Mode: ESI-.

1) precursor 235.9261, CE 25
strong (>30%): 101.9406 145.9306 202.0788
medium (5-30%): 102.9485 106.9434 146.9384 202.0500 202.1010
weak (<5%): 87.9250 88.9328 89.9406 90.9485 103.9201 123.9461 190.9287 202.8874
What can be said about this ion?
Likely inorganic or metal-containing ion. Eluted at 12.6 min.

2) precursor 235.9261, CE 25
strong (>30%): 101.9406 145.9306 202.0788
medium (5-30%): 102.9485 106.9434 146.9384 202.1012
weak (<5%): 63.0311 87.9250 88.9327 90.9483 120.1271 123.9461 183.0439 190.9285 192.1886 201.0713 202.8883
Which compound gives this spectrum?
Likely inorganic or metal-containing ion. Eluted at 12.8 min.

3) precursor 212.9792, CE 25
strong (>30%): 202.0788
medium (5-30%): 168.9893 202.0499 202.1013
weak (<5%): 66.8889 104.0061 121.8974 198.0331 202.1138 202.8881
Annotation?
Ion formula C4F7O2-; adduct and structure open. Some main peaks are unassigned, so the spectrum may be mixed. Eluted at 12.8 min.

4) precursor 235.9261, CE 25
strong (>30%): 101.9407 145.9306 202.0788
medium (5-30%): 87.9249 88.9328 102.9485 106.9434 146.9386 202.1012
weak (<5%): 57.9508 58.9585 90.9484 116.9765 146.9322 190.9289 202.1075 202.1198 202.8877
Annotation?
Likely inorganic or metal-containing ion. Eluted at 12.9 min.

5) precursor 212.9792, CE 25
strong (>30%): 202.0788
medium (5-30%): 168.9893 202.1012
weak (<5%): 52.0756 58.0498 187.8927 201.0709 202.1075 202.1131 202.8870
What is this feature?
Ion formula C4F7O2-; adduct and structure open. Some main peaks are unassigned, so the spectrum may be mixed. Eluted at 12.9 min.

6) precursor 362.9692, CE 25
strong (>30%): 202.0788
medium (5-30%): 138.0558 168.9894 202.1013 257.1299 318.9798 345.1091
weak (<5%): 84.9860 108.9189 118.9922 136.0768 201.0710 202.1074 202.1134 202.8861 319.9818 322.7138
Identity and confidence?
Losses from the precursor: CO2 to 318.9798. Eluted at 13.0 min.

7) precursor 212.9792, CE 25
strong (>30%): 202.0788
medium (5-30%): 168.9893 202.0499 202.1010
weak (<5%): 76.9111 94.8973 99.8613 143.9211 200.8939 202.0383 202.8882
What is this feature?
Ion formula C4F7O2-; adduct and structure open. Some main peaks are unassigned, so the spectrum may be mixed. Eluted at 13.1 min.

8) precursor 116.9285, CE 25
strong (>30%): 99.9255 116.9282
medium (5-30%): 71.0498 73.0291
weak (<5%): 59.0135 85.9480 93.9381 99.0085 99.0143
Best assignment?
No confident match or formula. Eluted at 13.1 min.

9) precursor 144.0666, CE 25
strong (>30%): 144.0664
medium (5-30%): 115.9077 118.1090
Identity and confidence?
Ion formula C6H10NO3-; adduct and structure open. A better scan would help confirm this. Eluted at 13.2 min.

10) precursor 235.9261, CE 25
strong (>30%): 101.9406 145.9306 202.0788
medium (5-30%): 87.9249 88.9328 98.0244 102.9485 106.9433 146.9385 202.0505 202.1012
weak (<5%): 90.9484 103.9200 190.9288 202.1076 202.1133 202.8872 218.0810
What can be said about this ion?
Likely inorganic or metal-containing ion. Eluted at 13.2 min.

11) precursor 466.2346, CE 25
strong (>30%): 202.0788
medium (5-30%): 124.0765 [C7H10NO-] 202.0501 [C11H8NO3-] 202.1010 254.1748 [C14H24NO3-] 423.2486
weak (<5%): 120.0816 121.0850 125.0800 166.0876 167.0910 202.1075 202.1144 202.8873 253.1713 298.1645 379.2585 424.2509
Best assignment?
C26H32N3O5-; most likely C26H33N3O5 as [M-H]-. No structure assigned. A better scan would help confirm this. Eluted at 13.4 min.

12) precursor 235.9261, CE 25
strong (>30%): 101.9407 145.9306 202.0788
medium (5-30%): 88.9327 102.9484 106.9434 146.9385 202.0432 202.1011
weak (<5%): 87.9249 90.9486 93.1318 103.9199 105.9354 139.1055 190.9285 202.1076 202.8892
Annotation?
Likely inorganic or metal-containing ion. Eluted at 13.5 min.

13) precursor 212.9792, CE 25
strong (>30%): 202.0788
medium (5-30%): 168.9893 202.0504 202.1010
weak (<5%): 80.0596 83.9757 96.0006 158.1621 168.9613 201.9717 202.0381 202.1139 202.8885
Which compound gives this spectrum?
Ion formula C4F7O2-; adduct and structure open. Some main peaks are unassigned, so the spectrum may be mixed. Eluted at 13.6 min.

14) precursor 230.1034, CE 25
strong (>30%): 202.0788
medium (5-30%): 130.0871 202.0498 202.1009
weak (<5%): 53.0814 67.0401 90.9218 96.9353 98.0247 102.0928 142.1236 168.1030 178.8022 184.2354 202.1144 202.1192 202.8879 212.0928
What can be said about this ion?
C10H16NO5-; most likely C10H17NO5 as [M-H]-. No structure assigned. Some main peaks are unassigned, so the spectrum may be mixed. Eluted at 13.8 min.

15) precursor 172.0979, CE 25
strong (>30%): 130.0871 [C6H12NO2-]
medium (5-30%): 128.1079 [C7H14NO-] 131.0905 172.0979 [precursor]
weak (<5%): 75.9376 88.8812 109.0536 111.0813 [C7H11O-] 121.0985 129.0921 150.9439
Best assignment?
Tentatively N-acetyl-l-leucine, CC(=O)NC(CC(C)C)C(=O)O or a related isomer (C8H15NO3, [M-H]-). Likely class: Carboxylic acids and derivatives. Eluted at 13.9 min.
Ranked candidates for C8H15NO3 [M-H]-: 0.51 N-acetyl-l-leucine, CC(=O)NC(CC(C)C)C(=O)O | 0.19 N-Acetyl-allo-isoleucine, CCC(C)C(NC(C)=O)C(=O)O | 0.30 other

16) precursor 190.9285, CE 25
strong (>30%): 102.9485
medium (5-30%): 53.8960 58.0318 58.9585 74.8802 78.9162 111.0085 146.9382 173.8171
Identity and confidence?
Likely inorganic or metal-containing ion. Eluted at 13.9 min.

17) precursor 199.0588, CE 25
strong (>30%): 131.0711 [C6H11O3-]
medium (5-30%): 85.0655 [C5H9O-] 103.8497 155.1079
What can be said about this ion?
Ion formula probably C7H12NaO5-. This ion alone may not settle the call. Eluted at 14.0 min.

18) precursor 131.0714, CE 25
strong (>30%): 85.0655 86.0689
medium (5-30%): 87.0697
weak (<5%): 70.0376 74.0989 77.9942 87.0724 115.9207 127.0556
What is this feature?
Ion formula C6H11O3-; adduct and structure open. Some main peaks are unassigned, so the spectrum may be mixed. Eluted at 14.1 min.

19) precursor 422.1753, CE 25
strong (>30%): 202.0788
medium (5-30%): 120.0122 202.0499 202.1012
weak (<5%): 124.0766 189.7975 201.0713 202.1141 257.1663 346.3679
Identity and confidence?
Ranked ion formulas (unconfirmed): C20H28N3O5S- (83% of fragment height). If right, neutral C20H29N3O5S, [M-H]-. Eluted at 14.2 min.

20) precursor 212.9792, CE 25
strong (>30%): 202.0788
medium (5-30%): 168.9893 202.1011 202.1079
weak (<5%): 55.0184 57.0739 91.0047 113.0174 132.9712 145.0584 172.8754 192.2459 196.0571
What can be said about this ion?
Ion formula C4F7O2-; adduct and structure open. Some main peaks are unassigned, so the spectrum may be mixed. Eluted at 14.2 min.

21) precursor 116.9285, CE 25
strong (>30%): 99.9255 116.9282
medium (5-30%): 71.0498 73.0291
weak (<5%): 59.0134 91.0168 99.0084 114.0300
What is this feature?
No annotation. Eluted at 14.2 min.

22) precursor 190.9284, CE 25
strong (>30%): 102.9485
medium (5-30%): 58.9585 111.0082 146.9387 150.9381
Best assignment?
Likely inorganic or metal-containing ion. Eluted at 14.3 min.

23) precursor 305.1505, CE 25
strong (>30%): 136.0766 [C8H10NO-] 202.0788
medium (5-30%): 124.0765 [C7H10NO-] 137.0799 168.0665 [C8H10NO3-] 169.0699 180.0665 [C9H10NO3-] 202.0440 202.0501 [C11H8NO3-] 202.1008 305.1512 [precursor]
weak (<5%): 59.0134 108.0454 125.0799 181.0706 201.0706 202.1077 202.8875
Identity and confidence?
Ion formula probably C16H21N2O4-. This spectrum alone may not be enough to confirm it. Eluted at 14.3 min.

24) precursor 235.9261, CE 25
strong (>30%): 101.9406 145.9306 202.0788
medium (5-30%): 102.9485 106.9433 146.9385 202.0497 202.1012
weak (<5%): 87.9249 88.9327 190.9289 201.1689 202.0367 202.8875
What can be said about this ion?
Likely inorganic or metal-containing ion. Eluted at 14.4 min.

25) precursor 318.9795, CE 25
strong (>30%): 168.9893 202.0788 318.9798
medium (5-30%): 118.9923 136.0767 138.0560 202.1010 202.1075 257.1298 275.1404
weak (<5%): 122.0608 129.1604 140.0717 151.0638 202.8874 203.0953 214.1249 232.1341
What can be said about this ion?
Unknown. Eluted at 14.4 min.

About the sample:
Organism: Homo sapiens
Instrument: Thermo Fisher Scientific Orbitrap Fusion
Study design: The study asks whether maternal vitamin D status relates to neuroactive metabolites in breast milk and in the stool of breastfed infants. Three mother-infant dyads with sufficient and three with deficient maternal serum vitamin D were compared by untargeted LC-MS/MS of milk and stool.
Extract: methanol
Clinical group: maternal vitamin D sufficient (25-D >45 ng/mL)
Material: infant stool
Sample metadata: chromatography: Reversed phase; Phenomenex Luna C18 (100 mm x 1 mm, 3-micron, 100 angstrom Pore); sample source: Infant Stool MS Ionization
Title: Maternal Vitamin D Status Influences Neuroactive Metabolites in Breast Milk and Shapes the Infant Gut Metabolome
